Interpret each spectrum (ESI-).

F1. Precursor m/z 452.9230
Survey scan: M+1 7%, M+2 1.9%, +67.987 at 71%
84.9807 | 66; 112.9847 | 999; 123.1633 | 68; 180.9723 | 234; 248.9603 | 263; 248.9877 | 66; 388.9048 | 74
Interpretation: Reads as inorganic or metal-containing ion. Estimated probability 0.80. It comes off at 2.5 min. CE 57.

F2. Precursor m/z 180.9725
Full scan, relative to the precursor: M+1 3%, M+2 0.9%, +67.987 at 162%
112.9848 | 999 (C2F3O2-)
Interpretation: [M-H+HCOONa]- of C2HF3O2; best candidate, uncertain: Trifluoroacetic acid, O=C(O)C(F)(F)F. Class: Carboxylic acids and derivatives. This ion alone may not settle the call. Estimated probability 0.69. It comes off at 2.5 min. CE 57.

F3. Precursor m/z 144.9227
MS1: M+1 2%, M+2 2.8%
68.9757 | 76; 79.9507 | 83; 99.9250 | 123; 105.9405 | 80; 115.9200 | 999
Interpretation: Likely iron adduct ion: FeC2HO4-. A better scan would help confirm this. Estimated probability 0.90. It comes off at 2.5 min. CE 57.

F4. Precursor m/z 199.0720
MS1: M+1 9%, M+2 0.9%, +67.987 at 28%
82.0289 | 213 (C4H4NO-); 84.0081 | 30 (C3H2NO2-); 84.0444 | 37 (C4H6NO-); 88.0396 | 186 (C3H6NO2-); 99.0554 | 164 (C4H7N2O-); 99.9251 | 46; 127.0506 | 98 (C5H7N2O2-); 155.0819 | 699 (C7H11N2O2-); 199.0721 | 999 (C8H11N2O4- (precursor))
Interpretation: Likely 2-[[(2S)-5-oxopyrrolidine-2-carbonyl]amino]propanoic acid, CC(NC(=O)C1CCC(=O)N1)C(=O)O or a close isomer (C8H12N2O4, [M-H]-). Class: Carboxylic acids and derivatives. Estimated probability 0.73. It comes off at 2.5 min. CE 57.
Chance of each structure for C8H12N2O4 [M-H]-: 2-[[(2S)-5-oxopyrrolidine-2-carbonyl]amino]propanoic acid, CC(NC(=O)C1CCC(=O)N1)C(=O)O, p=0.73 | CC(NC1=NC(C(=O)O)CC1)C(=O)O, p=0.03 | not listed, p=0.24

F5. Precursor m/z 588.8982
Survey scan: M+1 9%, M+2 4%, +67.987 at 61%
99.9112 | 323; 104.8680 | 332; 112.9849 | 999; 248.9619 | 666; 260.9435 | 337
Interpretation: Reads as inorganic or metal-containing ion. Estimated probability 0.65. It comes off at 2.5 min. CE 57.

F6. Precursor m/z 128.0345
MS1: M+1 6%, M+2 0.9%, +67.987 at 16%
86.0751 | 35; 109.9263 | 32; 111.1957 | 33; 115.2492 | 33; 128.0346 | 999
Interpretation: Composition C5H6NO3-; not identified further. Possibly formed in the source. It comes off at 2.5 min. CE 57.

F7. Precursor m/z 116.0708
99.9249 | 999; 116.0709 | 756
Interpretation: Tentative composition C5H10NO2-. A better scan would help confirm this. The spectrum may be mixed. It comes off at 2.5 min. CE 57.

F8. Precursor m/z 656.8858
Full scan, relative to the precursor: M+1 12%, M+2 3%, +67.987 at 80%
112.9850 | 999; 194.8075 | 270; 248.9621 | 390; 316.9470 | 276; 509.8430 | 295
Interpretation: Reads as inorganic or metal-containing ion. Estimated probability 0.65. It comes off at 2.5 min. CE 57.

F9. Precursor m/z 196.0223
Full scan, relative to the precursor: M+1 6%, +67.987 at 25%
128.0345 | 999 (C5H6NO3-)
Interpretation: Ion C6H7NNaO5-, likely [M-H+HCOONa]- of C5H7NO3; structure open. This ion alone may not settle the call. Estimated probability 0.73. It comes off at 2.5 min. CE 57.

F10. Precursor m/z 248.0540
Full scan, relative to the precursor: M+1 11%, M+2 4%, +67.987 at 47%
72.0078 | 83 (C2H2NO2-); 119.0493 | 161 (C8H7O-); 163.0394 | 207 (C9H7O3-); 163.9292 | 80; 180.0660 | 999 (C9H10NO3-); 202.0479 | 225 (C9H9NNaO3-); 248.0549 | 113 (C10H11NNaO5- (precursor))
Interpretation: Tentative composition C10H11NNaO5-. This ion alone may not settle the call. Estimated probability 0.53. It comes off at 2.5 min. CE 57.

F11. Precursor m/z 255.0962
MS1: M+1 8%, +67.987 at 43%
73.0397 | 45 (C2H5N2O-); 74.0239 | 58 (C2H4NO2-); 88.0395 | 42 (C3H6NO2-); 130.0869 | 55 (C6H12NO2-); 143.1183 | 192 (C7H15N2O-); 187.1083 | 999 (C8H15N2O3-); 255.0955 | 50 (C9H16N2NaO5- (precursor))
Interpretation: Ion C9H16N2NaO5-, likely [M-H+HCOONa]- of C8H16N2O3; structure open. This ion alone may not settle the call. Estimated probability 0.85. It comes off at 2.5 min. CE 57.

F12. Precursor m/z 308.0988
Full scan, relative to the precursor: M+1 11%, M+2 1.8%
128.0345 | 999 (C5H6NO3-)
Interpretation: Tentative composition C11H18NO9-. A better scan would help confirm this. Estimated probability 0.78. It comes off at 2.6 min. CE 57.
Chance of each structure for C11H19NO9 [M-H]-: NC(CCC(=O)OC1OC(CO)C(O)C(O)C1O)C(=O)O, p=0.29 | not listed, p=0.71

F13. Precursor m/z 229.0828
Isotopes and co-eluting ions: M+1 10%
52.9554 | 42; 82.0291 | 245 (C4H4NO-); 85.0397 | 191 (C3H5N2O-); 113.0715 | 44 (C5H9N2O-); 128.0342 | 48 (C5H6NO3-); 141.0660 | 694 (C6H9N2O2-); 167.0456 | 49 (C7H7N2O3-); 167.0816 | 56 (C8H11N2O2-); 185.0561 | 999 (C7H9N2O4-); 198.9576 | 51; 229.0838 | 265 (C9H13N2O5- (precursor))
Interpretation: Likely CC(O)C(NC(=O)C1CCC(=O)N1)C(=O)O or a close isomer (C9H14N2O5, [M-H]-). Class: Carboxylic acids and derivatives. Estimated probability 0.72. It comes off at 2.6 min. CE 57.
Chance of each structure for C9H14N2O5 [M-H]-: CC(O)C(NC(=O)C1CCC(=O)N1)C(=O)O, p=0.72 | not listed, p=0.28

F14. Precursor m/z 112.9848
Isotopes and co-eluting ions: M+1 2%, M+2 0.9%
68.9949 | 999 (CF3-); 71.1259 | 75; 71.9271 | 81; 85.0284 | 116
Interpretation: [M-H]- of C2HF3O2; best candidate, uncertain: Trifluoroacetic acid, O=C(O)C(F)(F)F. Estimated probability 0.68. It comes off at 2.6 min. CE 57.
Chance of each structure for C2HF3O2 [M-H]-: Trifluoroacetic acid, O=C(O)C(F)(F)F, p=0.68 | not listed, p=0.32

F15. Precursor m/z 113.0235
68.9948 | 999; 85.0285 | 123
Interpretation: Composition C5H5O3-; not identified further. Possibly formed in the source. Some main peaks are unassigned, so the spectrum may be mixed. The spectrum may be mixed. It comes off at 2.6 min. CE 57.

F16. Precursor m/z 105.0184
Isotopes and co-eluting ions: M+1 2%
59.0128 | 110 (C2H3O2-); 72.9922 | 509 (C2HO3-); 75.0078 | 408 (C2H3O3-); 93.0742 | 28; 105.0185 | 999 (C3H5O4- (precursor))
Interpretation: Tentative composition C3H5O4-. Estimated probability 0.85. It comes off at 2.6 min. CE 57.

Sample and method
MS platform: Thermo Q Exactive HF hybrid Orbitrap
Treatment: Dexchlorpheniraminemaleate
Material: bacterial growth medium
Dose: 20 µM
Medium: Brain Heart Infusion
Run type: medium control
Sample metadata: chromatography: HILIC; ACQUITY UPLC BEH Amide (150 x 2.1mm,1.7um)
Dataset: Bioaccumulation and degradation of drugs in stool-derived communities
